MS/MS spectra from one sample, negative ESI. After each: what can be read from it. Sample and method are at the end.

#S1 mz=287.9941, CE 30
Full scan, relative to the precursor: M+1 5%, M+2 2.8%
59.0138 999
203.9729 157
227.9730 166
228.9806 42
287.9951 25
Formula candidates: C8H8N3O5P2-, score 0.61. If right, neutral C8H9N3O5P2, [M-H]-. Assuming C8H8N3O5P2-: assigned ions: 227.9730 C6H4N3O3P2-, 203.9729 C4H4N3O3P2-, 59.0138 C2H3O2-. Precursor loses C2H4O2 to 227.9730. tR 1054 s.

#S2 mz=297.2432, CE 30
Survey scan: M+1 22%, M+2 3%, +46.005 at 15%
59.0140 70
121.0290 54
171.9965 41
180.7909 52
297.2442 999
The ion is C18H33O3-. tR 1054 s.

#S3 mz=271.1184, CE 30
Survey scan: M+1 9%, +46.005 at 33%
59.0136 285 C2H3O2-
77.0245 243 C2H5O3- loss of C11H14O3
225.1874 215
271.1188 999 C13H19O6- (precursor)
The ion is C13H19O6-. A better scan would help confirm this. tR 1054 s.

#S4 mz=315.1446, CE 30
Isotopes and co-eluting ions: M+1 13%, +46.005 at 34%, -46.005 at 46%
59.0138 999 C2H3O2-
87.0089 245 C3H3O3-
105.9769 143
255.2356 213
315.1426 258 C15H23O7- (precursor)
Best ion formula, uncertain: C15H23O7-. A better scan would help confirm this. tR 1054 s.

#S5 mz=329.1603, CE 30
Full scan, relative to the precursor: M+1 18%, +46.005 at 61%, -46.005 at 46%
59.0139 999 C2H3O2-
87.0090 381 C3H3O3-
143.0715 360 C7H11O3- loss of C9H14O4
225.8136 224
250.3032 219
329.1602 815 C16H25O7- (precursor)
Best ion formula, uncertain: C16H25O7-. tR 1054 s.

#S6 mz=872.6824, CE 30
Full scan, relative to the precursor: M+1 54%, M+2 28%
96.0112 405
119.0347 540 C4H7O4-
209.8913 365
265.7709 360
295.2570 378
632.5983 999 C41H78NO3-
812.6742 525
Likely formula C47H91NO9 ([M+CH3COO]-, ion C49H94NO11-). tR 1054 s.

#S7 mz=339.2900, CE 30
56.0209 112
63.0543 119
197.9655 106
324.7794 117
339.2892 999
Best ion formula, uncertain: C21H39O3-. The spectrum may be mixed. tR 1054 s.

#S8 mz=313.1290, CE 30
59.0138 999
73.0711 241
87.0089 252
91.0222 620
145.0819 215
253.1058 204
Best ion formula, uncertain: C15H21O7-. Another ion of the same compound would help confirm this. The spectrum may be mixed. tR 1055 s.

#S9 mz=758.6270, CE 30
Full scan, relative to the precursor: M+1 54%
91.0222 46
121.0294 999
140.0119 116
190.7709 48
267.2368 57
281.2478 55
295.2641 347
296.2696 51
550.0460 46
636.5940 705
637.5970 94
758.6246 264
Best ion formula, uncertain: C43H86N2O6P-. The selected precursor is its M+1 isotope peak. tR 1055 s.

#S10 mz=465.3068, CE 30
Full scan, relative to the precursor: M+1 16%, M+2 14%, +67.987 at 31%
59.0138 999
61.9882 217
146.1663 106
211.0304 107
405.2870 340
Formula candidates: C24H41N4O5-, score 0.38. Precursor loses C2H4O2 to 405.2870. tR 1055 s.

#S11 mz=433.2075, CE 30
57.0345 200 C3H5O-
59.0139 999 C2H3O2-
87.0089 387 C3H3O3-
97.0659 188 C6H9O-
244.9772 661
Best ion formula, uncertain: C20H33O10-. A better scan would help confirm this. The spectrum may be mixed. tR 1056 s.

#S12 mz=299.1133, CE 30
59.0137 923 C2H3O2-
87.0086 450 C3H3O3-
99.0457 388 C5H7O2-
197.8060 364
217.0031 999
Best ion formula, uncertain: C14H19O7-. The spectrum may be mixed. tR 1056 s.

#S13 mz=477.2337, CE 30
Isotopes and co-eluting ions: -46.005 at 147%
57.0344 251 C3H5O-
59.0138 999 C2H3O2-
97.0660 251 C6H9O-
113.0615 334 C6H9O2-
Best ion formula, uncertain: C22H37O11-. tR 1056 s.

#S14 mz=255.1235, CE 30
87.0086 572 C3H3O3- loss of C10H16O2
167.0711 556 C9H11O3- loss of C4H8O2
255.1241 999 C13H19O5- (precursor)
Best ion formula, uncertain: C13H19O5-. A better scan would help confirm this. The spectrum may be mixed. tR 1056 s.

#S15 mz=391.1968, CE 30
57.0347 153 C3H5O-
59.0139 999 C2H3O2-
113.0609 142 C6H9O2-
183.9950 157
Best ion formula, uncertain: C18H31O9-. A better scan would help confirm this. The spectrum may be mixed. tR 1056 s.

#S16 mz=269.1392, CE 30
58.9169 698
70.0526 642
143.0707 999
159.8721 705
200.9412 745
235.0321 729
Best ion formula, uncertain: C14H21O5-. A better scan would help confirm this. The spectrum may be mixed. tR 1056 s.

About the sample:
Organism or sample type: Caenorhabditis elegans
Mass spectrometer: Thermo Orbitrap ID-X Tribrid
Genotype: wild type
Time: day 1 adult
Method: negative mode lipidomics, C18
Material: whole worms (day 1 adults)
Medium: NGM plates with OP50, 51 mM NaCl
This injection: sample source: C.Elegans tissue
Project: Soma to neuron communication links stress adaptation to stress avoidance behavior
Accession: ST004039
